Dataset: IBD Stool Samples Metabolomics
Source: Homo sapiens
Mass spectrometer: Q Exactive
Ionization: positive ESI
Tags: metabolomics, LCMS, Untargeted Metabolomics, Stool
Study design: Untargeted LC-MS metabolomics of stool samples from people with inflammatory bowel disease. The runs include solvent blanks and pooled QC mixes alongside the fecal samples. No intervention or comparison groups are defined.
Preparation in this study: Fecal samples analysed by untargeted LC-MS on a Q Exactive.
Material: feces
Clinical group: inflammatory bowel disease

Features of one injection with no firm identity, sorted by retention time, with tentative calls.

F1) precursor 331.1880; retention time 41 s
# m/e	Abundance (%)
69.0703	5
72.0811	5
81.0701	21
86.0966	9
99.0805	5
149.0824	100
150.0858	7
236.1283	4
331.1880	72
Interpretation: Small ions: 149.0824 C7H9N4+, 86.0966 C5H12N+, 81.0701 C6H9+, 72.0811 C4H10N+. Ranked ion formulas (unconfirmed): C16H23N6O2+ 0.32.

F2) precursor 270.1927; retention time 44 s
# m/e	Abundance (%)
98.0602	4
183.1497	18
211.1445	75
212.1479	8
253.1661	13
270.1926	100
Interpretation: [M+H]+ of C12H23N5O2; a weak lead is cyclo(L-Leu-Arg), CC(C)CC1NC(=O)C(CCCNC(=N)N)NC1=O or something close to it. Estimated probability 0.51.
Possible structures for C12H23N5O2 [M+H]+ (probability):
  cyclo(L-Leu-Arg), CC(C)CC1NC(=O)C(CCCNC(=N)N)NC1=O 36%
  CCC(C)C1NC(=O)C(CCCNC(=N)N)NC1=O (in silico) 8%
  none of these 56%
Fragment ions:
  98.0602 = C5H8NO+ (C7H16N4O lost)
  183.1497 = C10H19N2O+ (C2H5N3O lost)
  211.1445 = C11H19N2O2+ (CH5N3 lost)
  253.1661 = C12H21N4O2+ (NH3 lost)
  270.1926 = C12H24N5O2+ precursor

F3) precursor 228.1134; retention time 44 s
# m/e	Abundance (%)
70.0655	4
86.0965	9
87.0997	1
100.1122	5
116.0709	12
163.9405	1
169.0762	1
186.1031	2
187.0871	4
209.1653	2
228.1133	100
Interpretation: Best ion formula, uncertain: C13H14N3O+. The call may need more than this one scan.

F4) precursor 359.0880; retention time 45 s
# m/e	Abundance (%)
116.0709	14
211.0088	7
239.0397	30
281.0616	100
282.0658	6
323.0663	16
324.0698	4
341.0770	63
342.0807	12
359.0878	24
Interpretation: Neutral losses: H2O to 341.0770, 2 H2O to 323.0663. Small ions: 116.0709 C5H10NO2+.

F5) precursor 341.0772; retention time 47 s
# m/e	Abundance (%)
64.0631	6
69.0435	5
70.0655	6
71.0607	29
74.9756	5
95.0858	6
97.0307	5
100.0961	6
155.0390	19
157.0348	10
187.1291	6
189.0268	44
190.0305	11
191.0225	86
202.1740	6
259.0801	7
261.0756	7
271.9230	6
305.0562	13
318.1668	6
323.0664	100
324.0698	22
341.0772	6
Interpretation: Neutral losses: H2O to 323.0664, 2 H2O to 305.0562. Small ions: 95.0858 C7H11+, 71.0607 C3H7N2+, 70.0655 C4H8N+.

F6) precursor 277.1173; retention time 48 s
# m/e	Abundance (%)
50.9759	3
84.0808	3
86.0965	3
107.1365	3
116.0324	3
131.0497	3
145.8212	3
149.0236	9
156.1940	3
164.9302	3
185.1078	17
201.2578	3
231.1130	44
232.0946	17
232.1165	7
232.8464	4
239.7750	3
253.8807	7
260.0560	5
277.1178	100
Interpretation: Neutral losses: CH2O2 to 231.1130. Small ions: 86.0965 C5H12N+, 84.0808 C5H10N+.

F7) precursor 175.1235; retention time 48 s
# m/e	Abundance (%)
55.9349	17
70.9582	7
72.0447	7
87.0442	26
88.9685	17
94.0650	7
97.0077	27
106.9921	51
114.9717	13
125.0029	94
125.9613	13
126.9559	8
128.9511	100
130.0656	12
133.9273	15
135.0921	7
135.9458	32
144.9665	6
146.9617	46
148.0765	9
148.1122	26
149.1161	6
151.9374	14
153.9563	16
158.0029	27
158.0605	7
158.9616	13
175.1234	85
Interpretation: Best ion formula, uncertain: C11H15N2+. May be an in-source fragment. Much of the strong signal is not assigned to this ion.

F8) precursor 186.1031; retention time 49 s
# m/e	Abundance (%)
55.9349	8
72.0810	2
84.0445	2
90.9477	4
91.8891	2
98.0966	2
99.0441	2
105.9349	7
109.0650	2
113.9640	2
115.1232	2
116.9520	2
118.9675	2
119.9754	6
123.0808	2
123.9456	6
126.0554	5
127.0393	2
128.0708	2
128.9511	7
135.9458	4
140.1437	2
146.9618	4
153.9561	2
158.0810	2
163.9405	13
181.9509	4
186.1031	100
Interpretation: Small ions: 123.0808 C8H11O+, 109.0650 C7H9O+, 98.0966 C6H12N+, 72.0810 C4H10N+.
